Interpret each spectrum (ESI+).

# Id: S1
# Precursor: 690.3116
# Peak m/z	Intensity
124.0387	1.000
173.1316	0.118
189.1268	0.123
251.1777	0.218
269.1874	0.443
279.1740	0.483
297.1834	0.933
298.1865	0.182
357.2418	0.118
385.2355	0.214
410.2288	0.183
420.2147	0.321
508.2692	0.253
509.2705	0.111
Tentative formulas, best first: C35H48NO13+ (100% of fragment height). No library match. Retention 6.1 min.

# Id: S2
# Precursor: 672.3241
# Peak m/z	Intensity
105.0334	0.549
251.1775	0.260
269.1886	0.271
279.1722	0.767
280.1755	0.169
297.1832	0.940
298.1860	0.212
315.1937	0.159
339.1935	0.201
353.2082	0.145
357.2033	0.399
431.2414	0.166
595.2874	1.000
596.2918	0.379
Tentative formulas, best first: C32H50NO14+ (100% of fragment height). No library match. Retention 5.7 min.

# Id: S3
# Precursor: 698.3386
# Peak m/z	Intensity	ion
106.0278	0.263
124.0391	1.000
251.1777	0.378	C19H23+
269.1903	0.275	C19H25O+
279.1731	0.763	C20H23O+
281.1906	0.450	C20H25O+
297.1842	0.729	C20H25O2+
404.2229	0.274	C19H34NO8+
420.2157	0.537
438.2234	0.320
480.2382	0.357	C21H38NO11+
552.2984	0.342
596.3227	0.434
638.3342	0.475
Ion formula probably C34H52NO14+. A better scan would help confirm this. Retention 6.2 min.

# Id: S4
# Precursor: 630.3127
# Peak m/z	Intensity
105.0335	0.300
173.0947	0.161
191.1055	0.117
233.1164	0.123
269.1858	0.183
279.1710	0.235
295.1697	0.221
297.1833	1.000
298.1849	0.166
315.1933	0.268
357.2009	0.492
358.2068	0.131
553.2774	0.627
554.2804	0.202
Tentative formulas, best first: C30H48NO13+ (95% of fragment height). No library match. Retention 5.9 min.

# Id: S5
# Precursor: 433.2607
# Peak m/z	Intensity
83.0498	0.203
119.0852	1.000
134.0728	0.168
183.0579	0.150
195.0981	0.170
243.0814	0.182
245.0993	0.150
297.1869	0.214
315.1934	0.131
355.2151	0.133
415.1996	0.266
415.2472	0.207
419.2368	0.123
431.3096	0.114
Neutral losses: H2O to 415.2472, C6H6 to 355.2151. Formula: undetermined. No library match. Retention 5.0 min.

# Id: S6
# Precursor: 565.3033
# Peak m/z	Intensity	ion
97.0649	0.100	C6H9O+
121.1011	0.042	C9H13+
161.0952	0.040
189.0912	0.046	C12H13O2+
267.1722	0.103	C19H23O+
277.1576	0.120	C20H21O+
285.1811	0.044	C19H25O2+
295.1678	1.000	C20H23O2+
296.1707	0.193
313.1782	0.576	C20H25O3+
314.1797	0.094
337.1754	0.041
355.1879	0.039
373.1982	0.171	C22H29O5+
Ion formula probably C30H45O10+. Another ion of the same compound would help confirm this. Retention 5.6 min.

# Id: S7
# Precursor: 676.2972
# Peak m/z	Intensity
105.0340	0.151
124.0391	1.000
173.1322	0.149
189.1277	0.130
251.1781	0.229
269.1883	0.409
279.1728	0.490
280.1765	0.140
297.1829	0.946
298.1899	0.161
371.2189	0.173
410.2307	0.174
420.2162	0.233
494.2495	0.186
Tentative formulas, best first: C34H46NO13+ (100% of fragment height). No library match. Retention 5.1 min.

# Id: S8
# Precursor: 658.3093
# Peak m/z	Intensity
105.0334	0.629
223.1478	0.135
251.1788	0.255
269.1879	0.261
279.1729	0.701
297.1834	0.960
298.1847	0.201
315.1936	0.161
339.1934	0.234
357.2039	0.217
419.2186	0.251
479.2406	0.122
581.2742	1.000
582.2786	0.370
Tentative formulas, best first: C31H48NO14+ (97% of fragment height). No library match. Retention 5.4 min.

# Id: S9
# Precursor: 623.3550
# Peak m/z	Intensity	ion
97.0662	0.115	C6H9O+
225.1260	0.073	C16H17O+
251.1760	0.089
267.1704	0.120	C14H23N2O3+
277.1578	0.144	C20H21O+
279.1719	0.164
295.1676	1.000
296.1705	0.085
297.1820	0.301
313.1791	0.644	C20H25O3+
339.1753	0.163
357.1869	0.093
357.1996	0.087	C17H29N2O6+
373.1978	0.228
Ion formula probably C32H51N2O10+. Another ion of the same compound would help confirm this. Retention 5.8 min.

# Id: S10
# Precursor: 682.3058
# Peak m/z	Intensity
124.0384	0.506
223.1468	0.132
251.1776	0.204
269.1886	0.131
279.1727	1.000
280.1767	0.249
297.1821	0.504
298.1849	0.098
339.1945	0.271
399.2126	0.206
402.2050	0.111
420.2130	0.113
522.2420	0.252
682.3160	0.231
Tentative formulas, best first: C33H48NO14+ (97% of fragment height). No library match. Retention 5.5 min.

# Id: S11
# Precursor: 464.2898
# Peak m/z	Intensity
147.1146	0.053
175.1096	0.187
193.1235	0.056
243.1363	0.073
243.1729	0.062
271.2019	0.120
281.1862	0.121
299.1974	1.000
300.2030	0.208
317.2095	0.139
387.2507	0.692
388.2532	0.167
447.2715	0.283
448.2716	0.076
Tentative formulas, best first: C28H38N3O3+ (89% of fragment height). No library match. Retention 5.6 min.

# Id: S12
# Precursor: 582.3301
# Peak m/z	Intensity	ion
97.0646	0.082	C6H9O+
183.1158	0.046	C14H15+
189.0900	0.056	C12H13O2+
253.1195	0.038
267.1722	0.107	C19H23O+
277.1566	0.128	C20H21O+
295.1679	1.000	C20H23O2+
296.1704	0.214
313.1783	0.612	C20H25O3+
314.1809	0.135
337.1786	0.047
355.1884	0.078
373.1990	0.294	C22H29O5+
374.2009	0.065
Ion C30H48NO10+, likely [M+NH4]+ of C30H44O10; structure open. Retention 5.6 min.

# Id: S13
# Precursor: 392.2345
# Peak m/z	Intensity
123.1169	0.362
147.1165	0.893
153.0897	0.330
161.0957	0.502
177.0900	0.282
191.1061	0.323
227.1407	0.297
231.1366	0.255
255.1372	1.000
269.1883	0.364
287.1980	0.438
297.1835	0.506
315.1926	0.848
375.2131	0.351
Tentative formulas, best first: C24H30N3O2+ (92% of fragment height). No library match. Retention 4.8 min.

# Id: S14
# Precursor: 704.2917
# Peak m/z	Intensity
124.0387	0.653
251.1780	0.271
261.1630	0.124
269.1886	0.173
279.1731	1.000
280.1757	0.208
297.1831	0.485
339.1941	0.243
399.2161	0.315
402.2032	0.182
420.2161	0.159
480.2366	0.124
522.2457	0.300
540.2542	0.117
Tentative formulas, best first: C35H46NO14+ (100% of fragment height). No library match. Retention 5.4 min.

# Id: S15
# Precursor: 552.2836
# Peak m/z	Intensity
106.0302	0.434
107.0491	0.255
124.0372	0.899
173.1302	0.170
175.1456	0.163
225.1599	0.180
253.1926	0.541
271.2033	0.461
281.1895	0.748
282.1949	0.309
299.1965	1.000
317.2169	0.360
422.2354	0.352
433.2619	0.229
Formula: undetermined. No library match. Retention 6.0 min.

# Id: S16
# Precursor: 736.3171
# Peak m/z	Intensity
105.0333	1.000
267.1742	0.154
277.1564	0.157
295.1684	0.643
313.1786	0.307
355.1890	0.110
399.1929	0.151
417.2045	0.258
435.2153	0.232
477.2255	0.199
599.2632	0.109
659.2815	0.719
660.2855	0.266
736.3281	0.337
Tentative formulas, best first: C36H50NO15+ (97% of fragment height). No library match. Retention 5.4 min.

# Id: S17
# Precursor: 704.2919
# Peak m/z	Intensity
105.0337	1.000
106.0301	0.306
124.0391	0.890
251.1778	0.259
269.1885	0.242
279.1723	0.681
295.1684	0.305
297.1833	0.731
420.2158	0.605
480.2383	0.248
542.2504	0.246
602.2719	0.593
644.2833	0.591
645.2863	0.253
Tentative formulas, best first: C35H46NO14+ (100% of fragment height). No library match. Retention 4.8 min.

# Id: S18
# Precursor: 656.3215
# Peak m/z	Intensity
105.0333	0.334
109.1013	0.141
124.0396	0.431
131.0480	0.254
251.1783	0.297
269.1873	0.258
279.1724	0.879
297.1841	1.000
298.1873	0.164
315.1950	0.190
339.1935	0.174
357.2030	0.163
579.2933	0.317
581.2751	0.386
Tentative formulas, best first: C39H46NO8+ (100% of fragment height). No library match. Retention 4.9 min.

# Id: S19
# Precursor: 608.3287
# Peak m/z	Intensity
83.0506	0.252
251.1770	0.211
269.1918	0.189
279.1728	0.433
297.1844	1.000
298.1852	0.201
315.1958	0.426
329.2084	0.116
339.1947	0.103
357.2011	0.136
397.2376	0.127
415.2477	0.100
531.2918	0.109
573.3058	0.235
Small ions: 83.0506 C5H7O+. Formula: undetermined. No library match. Retention 4.7 min.

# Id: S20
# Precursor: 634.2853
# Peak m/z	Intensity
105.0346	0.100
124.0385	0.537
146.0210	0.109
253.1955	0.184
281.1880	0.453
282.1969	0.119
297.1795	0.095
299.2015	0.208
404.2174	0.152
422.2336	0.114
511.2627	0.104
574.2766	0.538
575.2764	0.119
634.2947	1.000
Tentative formulas, best first: C32H44NO12+ (94% of fragment height). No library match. Retention 6.0 min.

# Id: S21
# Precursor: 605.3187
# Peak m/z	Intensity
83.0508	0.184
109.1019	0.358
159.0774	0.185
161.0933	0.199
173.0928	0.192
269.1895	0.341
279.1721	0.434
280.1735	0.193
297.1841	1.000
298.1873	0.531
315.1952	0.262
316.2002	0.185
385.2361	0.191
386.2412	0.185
Small ions: 109.1019 C8H13+, 83.0508 C5H7O+. Formula: undetermined. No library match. Retention 4.9 min.

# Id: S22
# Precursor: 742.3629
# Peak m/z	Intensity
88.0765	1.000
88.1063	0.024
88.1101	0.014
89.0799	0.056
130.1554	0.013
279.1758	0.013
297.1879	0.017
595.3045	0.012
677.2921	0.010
Small ions: 88.0765 C4H10NO+. Tentative formulas, best first: C36H56NO15+ (71% of fragment height). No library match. Retention 6.2 min.

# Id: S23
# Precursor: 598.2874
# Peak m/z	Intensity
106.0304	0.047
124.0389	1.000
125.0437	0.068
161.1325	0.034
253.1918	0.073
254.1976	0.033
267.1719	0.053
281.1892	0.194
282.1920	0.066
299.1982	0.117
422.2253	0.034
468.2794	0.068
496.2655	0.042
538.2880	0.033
Tentative formulas, best first: C29H44NO12+ (97% of fragment height). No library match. Retention 5.6 min.

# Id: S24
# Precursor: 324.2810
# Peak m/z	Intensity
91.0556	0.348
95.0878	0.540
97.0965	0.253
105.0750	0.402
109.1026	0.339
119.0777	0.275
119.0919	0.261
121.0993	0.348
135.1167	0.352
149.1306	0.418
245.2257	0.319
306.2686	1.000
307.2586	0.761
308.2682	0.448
Neutral losses: H2O to 306.2686. Small ions: 109.1026 C8H13+. Formula: undetermined. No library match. Retention 5.7 min.

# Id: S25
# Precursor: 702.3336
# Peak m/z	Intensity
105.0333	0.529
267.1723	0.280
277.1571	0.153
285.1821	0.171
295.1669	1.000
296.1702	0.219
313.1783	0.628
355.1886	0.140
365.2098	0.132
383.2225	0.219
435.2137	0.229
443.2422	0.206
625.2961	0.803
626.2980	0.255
Tentative formulas, best first: C33H52NO15+ (96% of fragment height). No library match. Retention 5.1 min.

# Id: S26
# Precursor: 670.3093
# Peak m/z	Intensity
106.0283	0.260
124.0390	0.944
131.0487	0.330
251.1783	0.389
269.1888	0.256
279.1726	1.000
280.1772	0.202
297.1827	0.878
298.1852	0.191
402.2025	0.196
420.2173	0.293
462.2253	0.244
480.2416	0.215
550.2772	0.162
Tentative formulas, best first: C32H48NO14+ (100% of fragment height). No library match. Retention 5.1 min.

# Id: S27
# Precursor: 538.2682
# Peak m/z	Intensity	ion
106.0287	0.245
119.0852	0.086	C9H11+
124.0398	1.000
125.0431	0.171
253.1936	0.521	C19H25+
271.2015	0.146
281.1878	0.901	C20H25O+
282.1968	0.161
299.1978	0.514	C20H27O2+
300.2045	0.159
404.2204	0.293	C26H30NO3+
422.2324	0.181	C26H32NO4+
423.2249	0.093
496.2564	0.086	C25H38NO9+ (loss of C2H2O)
Ion formula probably C27H40NO10+. A better scan would help confirm this. Retention 5.0 min.

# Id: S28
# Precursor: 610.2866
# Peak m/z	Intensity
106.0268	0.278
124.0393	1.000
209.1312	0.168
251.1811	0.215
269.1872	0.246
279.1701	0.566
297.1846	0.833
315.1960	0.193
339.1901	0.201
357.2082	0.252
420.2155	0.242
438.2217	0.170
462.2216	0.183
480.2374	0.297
Tentative formulas, best first: C30H44NO12+ (100% of fragment height). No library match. Retention 5.4 min.

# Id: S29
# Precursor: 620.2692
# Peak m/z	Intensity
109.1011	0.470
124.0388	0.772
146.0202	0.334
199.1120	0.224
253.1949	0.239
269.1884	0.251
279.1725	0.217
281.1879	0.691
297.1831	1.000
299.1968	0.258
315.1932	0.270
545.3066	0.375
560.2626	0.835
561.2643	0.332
Tentative formulas, best first: C31H42NO12+ (95% of fragment height). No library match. Retention 5.0 min.

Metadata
Source given for the study: eudicotyledons
Instrument: Maxis II q-TOF
Preparation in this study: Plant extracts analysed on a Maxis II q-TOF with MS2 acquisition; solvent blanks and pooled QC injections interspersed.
Run details: material: stem
Data set: Various plant parts
Tags: Euphorbia, LC-MS
MassIVE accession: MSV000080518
